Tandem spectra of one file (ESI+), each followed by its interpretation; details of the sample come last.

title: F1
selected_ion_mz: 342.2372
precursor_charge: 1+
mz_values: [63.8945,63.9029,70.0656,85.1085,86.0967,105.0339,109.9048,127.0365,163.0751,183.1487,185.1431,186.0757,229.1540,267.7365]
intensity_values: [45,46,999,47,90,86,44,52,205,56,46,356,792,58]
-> Tentatively diprotin A, CCC(C)C(N)C(=O)N1CCCC1C(=O)NC(C(=O)O)C(C)CC or a related isomer (C17H31N3O4, [M+H]+). Likely class: Carboxylic acids and derivatives. Estimated probability 0.58. It comes off at 388 s.
Ranked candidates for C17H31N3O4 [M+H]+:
  diprotin A, CCC(C)C(N)C(=O)N1CCCC1C(=O)NC(C(=O)O)C(C)CC 58%
  Ile-Pro-Leu, CCC(C)C(N)C(=O)N1CCCC1C(=O)NC(CC(C)C)C(=O)O 4%
  Leu-Pro-Ile, CCC(C)C(NC(=O)C1CCCN1C(=O)C(N)CC(C)C)C(=O)O 3%
  none of these 35%
Peaks:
  229.1540 = C11H21N2O3+ (loss of C6H11NO)
  186.0757 = C8H12NO4+ (loss of C9H20N2)
  183.1487 = C10H19N2O+ (loss of C7H13NO3)
  163.0751 = C10H11O2+ (loss of C7H21N3O2)
  105.0339 = C7H5O+
  86.0967 = C5H12N+
  70.0656 = C4H8N+

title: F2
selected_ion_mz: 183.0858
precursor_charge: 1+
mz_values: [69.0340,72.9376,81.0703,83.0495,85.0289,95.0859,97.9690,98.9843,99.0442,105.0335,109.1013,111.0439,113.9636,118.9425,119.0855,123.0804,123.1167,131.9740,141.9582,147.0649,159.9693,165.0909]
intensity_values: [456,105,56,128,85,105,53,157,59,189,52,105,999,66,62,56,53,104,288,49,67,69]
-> Composition C6H15O6+; not identified further. Some main peaks are unassigned, so the spectrum may be mixed. It comes off at 393 s.

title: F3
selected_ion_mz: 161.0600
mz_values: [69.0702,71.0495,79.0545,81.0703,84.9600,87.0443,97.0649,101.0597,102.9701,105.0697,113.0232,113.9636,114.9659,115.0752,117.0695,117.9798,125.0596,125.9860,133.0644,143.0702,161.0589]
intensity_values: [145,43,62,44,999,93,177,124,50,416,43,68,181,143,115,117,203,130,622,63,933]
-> C10H9O2+; most likely C10H8O2 as [M+H]+. No structure assigned. It comes off at 400 s.

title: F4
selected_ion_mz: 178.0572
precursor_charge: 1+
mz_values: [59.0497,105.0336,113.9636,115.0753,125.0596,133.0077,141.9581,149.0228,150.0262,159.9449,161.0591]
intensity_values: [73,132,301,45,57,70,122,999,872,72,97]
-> Losses from the precursor: C2H4 to 150.0262. It comes off at 406 s.

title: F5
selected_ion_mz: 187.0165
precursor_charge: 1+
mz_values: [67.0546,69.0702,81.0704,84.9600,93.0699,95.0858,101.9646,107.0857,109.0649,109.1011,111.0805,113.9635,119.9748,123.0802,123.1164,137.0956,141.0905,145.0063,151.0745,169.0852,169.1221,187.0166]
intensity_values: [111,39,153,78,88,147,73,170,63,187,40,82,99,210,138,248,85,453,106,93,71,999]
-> Tentatively 2-acetamido-1,3-thiazole-4-carboxylic acid, CC(=O)Nc1nc(C(=O)O)cs1 or a related isomer (C6H6N2O3S, [M+H]+). It comes off at 410 s.

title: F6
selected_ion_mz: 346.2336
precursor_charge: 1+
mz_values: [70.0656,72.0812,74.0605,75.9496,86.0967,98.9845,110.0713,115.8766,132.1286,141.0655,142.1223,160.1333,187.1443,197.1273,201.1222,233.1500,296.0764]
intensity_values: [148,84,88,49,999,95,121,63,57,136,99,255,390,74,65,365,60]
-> Fragments with one fitting formula: 160.1333 C8H18NO2+, 141.0655 C6H9N2O2+, 110.0713 C5H8N3+, 86.0967 C5H12N+, 74.0605 C3H8NO+, 72.0812 C4H10N+, 70.0656 C4H8N+. Commonly read as 86.0967 (leucine or isoleucine immonium), though other structures fit. It comes off at 414 s.

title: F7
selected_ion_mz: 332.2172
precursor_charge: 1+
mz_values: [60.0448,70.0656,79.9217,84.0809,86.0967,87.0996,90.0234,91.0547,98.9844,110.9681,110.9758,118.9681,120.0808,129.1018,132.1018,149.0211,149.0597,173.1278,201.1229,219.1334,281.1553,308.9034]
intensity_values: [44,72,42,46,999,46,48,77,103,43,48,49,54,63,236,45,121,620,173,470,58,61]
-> Tentatively Leu-Ser-Ile, CCC(C)C(NC(=O)C(CO)NC(=O)C(N)CC(C)C)C(=O)O or a related isomer (C15H29N3O5, [M+H]+). Estimated probability 0.51. It comes off at 416 s.
Ranked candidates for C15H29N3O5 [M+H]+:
  Ile-Ser-Ile, CCC(C)C(N)C(=O)NC(CO)C(=O)NC(C(=O)O)C(C)CC 11%
  Leu-Ser-Leu, CC(C)CC(N)C(=O)NC(CO)C(=O)NC(CC(C)C)C(=O)O 6%
  Ile-Ser-Leu, CCC(C)C(N)C(=O)NC(CO)C(=O)NC(CC(C)C)C(=O)O 4%
  Leu-Ser-Ile, CCC(C)C(NC(=O)C(CO)NC(=O)C(N)CC(C)C)C(=O)O 4%
  none of these 75%
Peaks:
  219.1334 = C9H19N2O4+ (loss of C6H11NO)
  201.1229 = C9H17N2O3+ (loss of C6H13NO2)
  173.1278 = C8H17N2O2+ (loss of C7H13NO3)
  149.0597 = C9H9O2+ (loss of C6H21N3O3)
  132.1018 = C6H14NO2+
  129.1018 = C6H13N2O+
  120.0808 = C8H10N+
  91.0547 = C7H7+
  86.0967 = C5H12N+
  84.0809 = C5H10N+
  70.0656 = C4H8N+
  60.0448 = C2H6NO+

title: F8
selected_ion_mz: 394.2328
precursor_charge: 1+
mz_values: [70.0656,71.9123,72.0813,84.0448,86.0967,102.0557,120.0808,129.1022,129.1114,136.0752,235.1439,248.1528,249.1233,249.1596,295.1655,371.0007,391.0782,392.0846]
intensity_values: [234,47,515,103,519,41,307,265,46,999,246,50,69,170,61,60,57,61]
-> C20H32N3O5+; most likely C20H31N3O5 as [M+H]+. No structure assigned. Estimated probability 0.97. It comes off at 425 s.
Ranked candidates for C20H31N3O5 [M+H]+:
  Tyr-Val-Leu, CC(C)CC(NC(=O)C(NC(=O)C(N)Cc1ccc(O)cc1)C(C)C)C(=O)O 7%
  Val-Tyr-Ile, CCC(C)C(NC(=O)C(Cc1ccc(O)cc1)NC(=O)C(N)C(C)C)C(=O)O 3%
  none of these 90%
Peaks:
  295.1655 = C15H23N2O4+ (loss of C5H9NO)
  249.1596 = C14H21N2O2+ (loss of C6H11NO3)
  249.1233 = C13H17N2O3+ (loss of C7H15NO2)
  235.1439 = C13H19N2O2+ (loss of C7H13NO3)
  136.0752 = C8H10NO+
  129.1022 = C6H13N2O+
  120.0808 = C8H10N+
  102.0557 = C4H8NO2+
  86.0967 = C5H12N+
  84.0448 = C4H6NO+
  72.0813 = C4H10N+
  70.0656 = C4H8N+

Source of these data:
Listed for the study as a whole: Bacteria, Fungi
Mass spectrometer: Q Exactive Plus
Preparation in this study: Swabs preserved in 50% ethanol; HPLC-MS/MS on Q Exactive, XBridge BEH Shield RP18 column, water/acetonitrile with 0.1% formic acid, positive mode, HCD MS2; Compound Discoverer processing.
Material: building material coupon swab
Setting: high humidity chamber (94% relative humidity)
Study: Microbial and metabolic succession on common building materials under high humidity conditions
